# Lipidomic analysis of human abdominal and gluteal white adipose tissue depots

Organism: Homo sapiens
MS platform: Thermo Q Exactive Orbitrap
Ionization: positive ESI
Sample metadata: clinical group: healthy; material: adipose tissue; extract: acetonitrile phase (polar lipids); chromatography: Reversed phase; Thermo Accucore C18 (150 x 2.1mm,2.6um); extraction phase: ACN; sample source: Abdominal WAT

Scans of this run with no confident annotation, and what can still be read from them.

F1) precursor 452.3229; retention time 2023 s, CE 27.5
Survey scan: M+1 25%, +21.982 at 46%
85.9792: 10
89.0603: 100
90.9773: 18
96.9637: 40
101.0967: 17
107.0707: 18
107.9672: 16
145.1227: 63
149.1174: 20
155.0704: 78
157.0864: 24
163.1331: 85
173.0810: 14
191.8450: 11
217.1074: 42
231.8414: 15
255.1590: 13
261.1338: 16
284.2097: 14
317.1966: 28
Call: [M+NH4]+ of C22H42O8, probably Bis[2-(2-butoxyethoxy)ethyl] hexandioate, CCCCOCCOCCOC(=O)CCCCC(=O)OCCOCCOCCCC.
Assigned peaks: m/z 217.1074 C10H17O5+ | m/z 173.0810 C8H13O4+ | m/z 163.1331 C8H19O3+ (piece *OCCOCCOCCCC) | m/z 157.0864 C8H13O3+ | m/z 155.0704 C8H11O3+ | m/z 149.1174 C7H17O3+ | m/z 145.1227 C8H17O2+ (piece *CCOCCOCCCC) | m/z 107.0707 C4H11O3+ | m/z 101.0967 C6H13O+ (piece *CCOCCCC) | m/z 89.0603 C4H9O2+
Possible structures for C22H42O8 [M+NH4]+ (probability): 0.76 Bis[2-(2-butoxyethoxy)ethyl] hexandioate, CCCCOCCOCCOC(=O)CCCCC(=O)OCCOCCOCCCC | 0.24 not listed

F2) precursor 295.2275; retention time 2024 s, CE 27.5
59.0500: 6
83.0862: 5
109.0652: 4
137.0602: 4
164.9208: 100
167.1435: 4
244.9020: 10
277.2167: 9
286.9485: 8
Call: Likely formula C18H30O3 ([M+H]+, ion C18H31O3+). Some main peaks are unassigned, so the spectrum may be mixed. The spectrum may be mixed.

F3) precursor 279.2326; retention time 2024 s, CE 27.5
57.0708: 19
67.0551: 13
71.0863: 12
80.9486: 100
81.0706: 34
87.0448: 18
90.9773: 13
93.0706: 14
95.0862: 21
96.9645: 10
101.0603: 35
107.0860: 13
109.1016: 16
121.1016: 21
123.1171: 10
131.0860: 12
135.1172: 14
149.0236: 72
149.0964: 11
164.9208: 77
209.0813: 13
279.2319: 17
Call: Best ion formula, uncertain: C18H31O2+. May be an in-source fragment. The spectrum may be mixed.

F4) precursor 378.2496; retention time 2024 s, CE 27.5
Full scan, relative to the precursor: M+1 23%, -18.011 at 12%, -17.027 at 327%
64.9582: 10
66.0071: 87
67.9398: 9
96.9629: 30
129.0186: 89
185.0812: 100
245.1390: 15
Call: Tentatively Tributyl citrate, CCCCOC(=O)CC(O)(CC(=O)OCCCC)C(=O)OCCCC (C18H32O7, [M+NH4]+).
Assigned peaks: m/z 245.1390 C12H21O5+ (C6H15NO2 lost) | m/z 185.0812 C9H13O4+ (C9H23NO3 lost) | m/z 129.0186 C5H5O4+
Possible structures for C18H32O7 [M+NH4]+ (probability): 0.54 Tributyl citrate, CCCCOC(=O)CC(O)(CC(=O)OCCCC)C(=O)OCCCC | 0.11 tris(2-methylpropyl) 2-hydroxypropane-1,2,3-tricarboxylate, CC(C)COC(=O)CC(O)(CC(=O)OCC(C)C)C(=O)OCC(C)C | 0.05 tributyl 1-hydroxypropane-1,2,3-tricarboxylate, CCCCOC(=O)CC(C(=O)OCCCC)C(O)C(=O)OCCCC | 0.04 dibutyl 2-(1-butylperoxyethenyl)-2-hydroxybutanedioate, C=C(OOCCCC)C(O)(CC(=O)OCCCC)C(=O)OCCCC | 0.26 not listed

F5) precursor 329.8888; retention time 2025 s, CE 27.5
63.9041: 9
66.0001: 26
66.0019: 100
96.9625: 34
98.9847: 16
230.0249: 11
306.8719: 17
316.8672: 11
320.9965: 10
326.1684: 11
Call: Reads as inorganic or metal-containing ion. A better scan would help confirm this.

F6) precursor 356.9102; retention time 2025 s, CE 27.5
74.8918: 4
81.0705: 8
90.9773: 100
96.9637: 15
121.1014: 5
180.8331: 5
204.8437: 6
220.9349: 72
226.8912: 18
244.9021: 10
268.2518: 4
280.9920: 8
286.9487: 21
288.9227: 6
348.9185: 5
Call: Reads as inorganic or metal-containing ion. A better scan would help confirm this. The spectrum may be mixed.

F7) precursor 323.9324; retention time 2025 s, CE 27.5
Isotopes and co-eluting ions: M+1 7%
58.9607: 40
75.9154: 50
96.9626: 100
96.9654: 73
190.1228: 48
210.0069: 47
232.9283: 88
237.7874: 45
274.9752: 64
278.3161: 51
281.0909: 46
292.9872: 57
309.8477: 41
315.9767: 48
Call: Reads as inorganic or metal-containing ion.

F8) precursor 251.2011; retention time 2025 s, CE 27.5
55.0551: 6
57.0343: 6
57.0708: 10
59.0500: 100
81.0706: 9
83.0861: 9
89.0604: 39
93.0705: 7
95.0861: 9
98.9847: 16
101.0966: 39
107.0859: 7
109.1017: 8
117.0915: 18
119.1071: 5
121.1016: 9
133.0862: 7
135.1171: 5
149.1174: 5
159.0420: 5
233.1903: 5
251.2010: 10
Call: Likely formula C16H26O2 ([M+H]+, ion C16H27O2+). The spectrum may be mixed.
Assigned peaks: m/z 251.2010 precursor | m/z 233.1903 C16H25O+ (H2O lost) | m/z 135.1171 C10H15+ (C6H12O2 lost) | m/z 121.1016 C9H13+ (C7H14O2 lost) | m/z 119.1071 C6H15O2+ (C10H12 lost) | m/z 117.0915 C6H13O2+ (C10H14 lost) | m/z 109.1017 C8H13+ (C8H14O2 lost) | m/z 107.0859 C8H11+ (C8H16O2 lost) | m/z 101.0966 C6H13O+ (C10H14O lost) | m/z 95.0861 C7H11+ (C9H16O2 lost) | m/z 93.0705 C7H9+ (C9H18O2 lost) | m/z 83.0861 C6H11+ (C10H16O2 lost) | m/z 81.0706 C6H9+ (C10H18O2 lost) | m/z 59.0500 C3H7O+ (C13H20O lost) | m/z 57.0708 C4H9+ (C12H18O2 lost) | m/z 57.0343 C3H5O+ (C13H22O lost) | m/z 55.0551 C4H7+ (C12H20O2 lost)

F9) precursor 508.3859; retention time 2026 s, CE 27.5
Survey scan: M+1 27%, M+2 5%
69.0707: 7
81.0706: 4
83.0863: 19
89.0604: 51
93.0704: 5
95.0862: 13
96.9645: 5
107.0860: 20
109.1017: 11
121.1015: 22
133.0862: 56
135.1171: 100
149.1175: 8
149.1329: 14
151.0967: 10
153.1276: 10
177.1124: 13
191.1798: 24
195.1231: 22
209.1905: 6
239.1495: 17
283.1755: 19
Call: Likely formula C26H50O8 ([M+NH4]+, ion C26H54NO8+).
Assigned peaks: m/z 283.1755 C12H27O7+ | m/z 239.1495 C10H23O6+ | m/z 209.1905 C14H25O+ | m/z 195.1231 C8H19O5+ | m/z 191.1798 C14H23+ | m/z 177.1124 C8H17O4+ | m/z 153.1276 C10H17O+ | m/z 151.0967 C6H15O4+ | m/z 149.1329 C11H17+ | m/z 149.1175 C7H17O3+ | m/z 135.1171 C10H15+ | m/z 133.0862 C6H13O3+ | m/z 121.1015 C9H13+ | m/z 109.1017 C8H13+ | m/z 107.0860 C8H11+ | m/z 95.0862 C7H11+ | m/z 93.0704 C7H9+ | m/z 89.0604 C4H9O2+ | m/z 83.0863 C6H11+ | m/z 81.0706 C6H9+ | m/z 69.0707 C5H9+

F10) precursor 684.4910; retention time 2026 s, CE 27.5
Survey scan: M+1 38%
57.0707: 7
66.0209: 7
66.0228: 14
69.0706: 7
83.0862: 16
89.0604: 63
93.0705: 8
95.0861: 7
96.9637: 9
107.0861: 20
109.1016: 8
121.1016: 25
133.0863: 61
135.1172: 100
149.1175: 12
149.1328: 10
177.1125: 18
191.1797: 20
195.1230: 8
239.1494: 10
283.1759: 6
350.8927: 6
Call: Best ion formula, uncertain: C34H70NO12+.
Assigned peaks: m/z 283.1759 C12H27O7+ | m/z 239.1494 C10H23O6+ | m/z 195.1230 C8H19O5+ | m/z 191.1797 C14H23+ | m/z 177.1125 C8H17O4+ | m/z 149.1328 C11H17+ | m/z 149.1175 C7H17O3+ | m/z 135.1172 C10H15+ | m/z 133.0863 C6H13O3+ | m/z 121.1016 C9H13+ | m/z 109.1016 C8H13+ | m/z 107.0861 C8H11+ | m/z 95.0861 C7H11+ | m/z 93.0705 C7H9+ | m/z 89.0604 C4H9O2+ | m/z 83.0862 C6H11+ | m/z 69.0706 C5H9+ | m/z 57.0707 C4H9+
Possible structures for C34H66O12 [M+NH4]+ (probability): 0.21 CC(C)CC(C)(C#CC(C)(CC(C)C)OCCOCCOCCOCCOCCO)OCCOCCOCCOCCOCCO | 0.79 not listed

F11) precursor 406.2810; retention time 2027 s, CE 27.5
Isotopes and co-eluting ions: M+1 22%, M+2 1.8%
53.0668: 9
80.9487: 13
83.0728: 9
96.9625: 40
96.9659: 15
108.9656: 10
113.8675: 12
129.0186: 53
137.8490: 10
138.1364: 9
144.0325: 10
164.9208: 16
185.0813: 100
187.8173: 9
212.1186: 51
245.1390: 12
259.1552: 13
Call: Likely formula C20H36O7 ([M+NH4]+, ion C20H40NO7+). A better scan would help confirm this.
Assigned peaks: m/z 259.1552 C13H23O5+ (C7H17NO2 lost) | m/z 245.1390 C12H21O5+ (C8H19NO2 lost) | m/z 185.0813 C9H13O4+ | m/z 129.0186 C5H5O4+
Possible structures for C20H36O7 [M+NH4]+ (probability): 0.16 CCCCCCOC(=O)C(O)(CC(=O)OCCCC)CC(=O)OCCCC | 0.09 CCCCCCOC(=O)CC(O)(CC(=O)OCCCC)C(=O)OCCCC (in silico) | 0.75 not listed

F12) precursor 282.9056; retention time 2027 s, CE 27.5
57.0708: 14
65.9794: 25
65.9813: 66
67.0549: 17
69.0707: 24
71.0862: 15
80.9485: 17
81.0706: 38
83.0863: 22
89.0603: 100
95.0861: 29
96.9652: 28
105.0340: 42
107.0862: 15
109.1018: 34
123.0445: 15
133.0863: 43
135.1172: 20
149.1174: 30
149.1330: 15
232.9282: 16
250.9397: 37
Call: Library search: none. No confident formula. Fragments with one fitting formula: 81.0706 C6H9+, 71.0862 C5H11+, 67.0549 C5H7+. The spectrum may be mixed.

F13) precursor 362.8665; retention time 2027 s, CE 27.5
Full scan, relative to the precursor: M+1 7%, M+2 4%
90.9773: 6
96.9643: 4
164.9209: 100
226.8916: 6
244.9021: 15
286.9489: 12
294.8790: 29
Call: Reads as inorganic or metal-containing ion.

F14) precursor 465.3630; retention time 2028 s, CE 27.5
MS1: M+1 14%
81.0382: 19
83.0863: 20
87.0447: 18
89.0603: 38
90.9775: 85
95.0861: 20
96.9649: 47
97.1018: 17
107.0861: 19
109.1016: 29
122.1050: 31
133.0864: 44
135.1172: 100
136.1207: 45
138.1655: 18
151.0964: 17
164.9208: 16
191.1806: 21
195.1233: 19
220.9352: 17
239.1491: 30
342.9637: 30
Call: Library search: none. No confident formula. Fragments with one fitting formula: 135.1172 C10H15+, 133.0864 C6H13O3+, 109.1016 C8H13+, 107.0861 C8H11+, 97.1018 C7H13+, 95.0861 C7H11+, 89.0603 C4H9O2+, 87.0447 C4H7O2+, 83.0863 C6H11+.

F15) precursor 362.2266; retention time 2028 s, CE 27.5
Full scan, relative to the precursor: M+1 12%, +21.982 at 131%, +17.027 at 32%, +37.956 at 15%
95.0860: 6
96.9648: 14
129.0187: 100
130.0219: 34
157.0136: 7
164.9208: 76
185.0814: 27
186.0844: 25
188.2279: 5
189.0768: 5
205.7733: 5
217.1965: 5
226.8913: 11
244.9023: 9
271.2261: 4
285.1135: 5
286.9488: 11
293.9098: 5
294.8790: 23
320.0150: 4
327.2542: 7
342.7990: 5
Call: Ion formula C18H33O7+; adduct and structure open. The selected precursor is its M+1 isotope peak.
